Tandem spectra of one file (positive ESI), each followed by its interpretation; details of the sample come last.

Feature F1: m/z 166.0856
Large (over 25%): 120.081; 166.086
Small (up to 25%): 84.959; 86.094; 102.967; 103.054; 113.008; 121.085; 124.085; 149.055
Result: Losses from the precursor: CH2O2 to 120.081. [M+H]+ of C9H11NO2; best candidate, uncertain: Phenylalanine, NC(Cc1ccccc1)C(=O)O. This scan alone may not settle the call. Observed at 0.6 min.
Structure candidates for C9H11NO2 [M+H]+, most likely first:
- 64% Phenylalanine, NC(Cc1ccccc1)C(=O)O
- 36% none of these

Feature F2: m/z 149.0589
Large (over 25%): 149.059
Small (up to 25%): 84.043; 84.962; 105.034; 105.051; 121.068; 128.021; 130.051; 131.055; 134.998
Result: Ion formula probably C9H9O2+. This scan alone may not settle the call. Observed at 0.6 min.

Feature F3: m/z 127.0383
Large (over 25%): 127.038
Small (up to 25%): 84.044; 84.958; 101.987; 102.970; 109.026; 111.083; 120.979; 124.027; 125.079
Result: Ion formula probably C6H7O3+. This scan alone may not settle the call. Observed at 0.6 min.

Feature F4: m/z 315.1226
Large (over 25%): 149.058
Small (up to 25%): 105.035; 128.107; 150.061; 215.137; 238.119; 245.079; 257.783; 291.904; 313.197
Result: Composition C18H19O5+; not identified further. This scan alone may not settle the call. Observed at 0.8 min.

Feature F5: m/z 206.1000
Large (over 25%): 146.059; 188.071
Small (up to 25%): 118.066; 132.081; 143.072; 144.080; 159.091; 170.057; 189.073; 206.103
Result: Small ions: 144.080 C10H10N+, 132.081 C9H10N+. No confident formula. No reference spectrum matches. Observed at 0.9 min.

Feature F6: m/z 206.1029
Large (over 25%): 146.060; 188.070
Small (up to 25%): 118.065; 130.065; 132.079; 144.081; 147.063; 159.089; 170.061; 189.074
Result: No confident formula. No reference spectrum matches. Observed at 0.9 min.

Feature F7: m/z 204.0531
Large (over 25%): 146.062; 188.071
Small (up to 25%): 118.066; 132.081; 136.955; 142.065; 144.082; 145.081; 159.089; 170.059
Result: Probably not a sample metabolite as such: calcium adduct ion, CaC6H14NO4+. Observed at 1.0 min.

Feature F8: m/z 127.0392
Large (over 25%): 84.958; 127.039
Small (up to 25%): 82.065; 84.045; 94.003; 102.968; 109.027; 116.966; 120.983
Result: Composition C6H7O3+; not identified further. This scan alone may not settle the call. Observed at 1.2 min.

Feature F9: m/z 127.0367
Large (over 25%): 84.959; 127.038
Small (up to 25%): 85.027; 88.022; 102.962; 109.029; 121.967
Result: Likely inorganic or metal-containing ion. This scan alone may not settle the call. Observed at 1.4 min.

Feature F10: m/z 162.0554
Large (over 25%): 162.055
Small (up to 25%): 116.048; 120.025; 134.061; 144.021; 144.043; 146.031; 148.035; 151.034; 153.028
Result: Losses from the precursor: CO to 134.061. Composition C9H8NO2+; not identified further. May be an in-source fragment. Observed at 1.5 min.

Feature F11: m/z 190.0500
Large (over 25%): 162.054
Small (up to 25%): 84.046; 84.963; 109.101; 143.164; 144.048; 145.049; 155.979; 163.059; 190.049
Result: Losses from the precursor: CO to 162.054. C10H8NO3+; most likely C10H7NO3 as [M+H]+. No structure assigned. Observed at 1.5 min.
Structure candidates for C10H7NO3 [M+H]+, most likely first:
- 23% Kynurenic acid, O=C(O)c1cc(=O)c2ccccc2[nH]1
- 6% 8-hydroxy-2-quinolinecarboxylic acid, O=C(O)c1ccc2cccc(O)c2n1
- 3% 8-hydroxy-2-methylquinoline-5,6-dione, Cc1ccc2c(n1)C(O)=CC(=O)C2=O
- 68% none of these

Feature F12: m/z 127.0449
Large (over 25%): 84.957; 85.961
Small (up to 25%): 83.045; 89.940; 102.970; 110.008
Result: Likely inorganic or metal-containing ion. Observed at 1.6 min.

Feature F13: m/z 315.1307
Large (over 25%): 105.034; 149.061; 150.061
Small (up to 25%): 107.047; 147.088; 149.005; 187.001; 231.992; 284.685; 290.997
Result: Composition C15H20N2NaO4+; not identified further. This ion alone may not settle the call. Observed at 1.7 min.

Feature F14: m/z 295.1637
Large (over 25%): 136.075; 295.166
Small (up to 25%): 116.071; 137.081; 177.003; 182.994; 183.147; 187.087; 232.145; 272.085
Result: C15H23N2O4+; most likely C15H22N2O4 as [M+H]+. No structure assigned. This scan alone may not settle the call. Observed at 1.9 min.

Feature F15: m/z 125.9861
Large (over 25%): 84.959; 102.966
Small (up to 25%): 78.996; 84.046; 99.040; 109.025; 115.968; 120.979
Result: Probably not a sample metabolite as such: calcium adduct ion, CaC3H4NO2+. Observed at 1.9 min.

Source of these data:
Sample origin: Homo sapiens
Instrument: impact
Sample: method: C18 reverse phase, ESI positive, Maxis Impact HD; extract: ethanol-water (9:1); time: day 12; material: feces; clinical group: healthy
Data set: Malawi Legume Study
MassIVE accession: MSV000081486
